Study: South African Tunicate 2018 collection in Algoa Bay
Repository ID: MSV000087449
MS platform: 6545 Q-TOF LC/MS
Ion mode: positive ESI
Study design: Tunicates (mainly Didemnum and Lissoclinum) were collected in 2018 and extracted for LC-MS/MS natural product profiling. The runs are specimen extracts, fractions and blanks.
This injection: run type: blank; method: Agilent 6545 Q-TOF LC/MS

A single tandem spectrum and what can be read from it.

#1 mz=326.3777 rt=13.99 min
57.070 100 C4H9+
58.064 76 C3H8N+
158.071 38
186.205 35
70.065 27
55.053 24 C4H7+
57.032 16
70.091 1
-> [M]+ of C22H48N; a weak lead is Didecyl-dimethylammonium, CCCCCCCCCC[N+](C)(C)CCCCCCCCCC or something close to it. Class: Organonitrogen compounds. Confidence 0.62.
Chance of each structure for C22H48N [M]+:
  32% Didecyl-dimethylammonium, CCCCCCCCCC[N+](C)(C)CCCCCCCCCC
  68% none of these
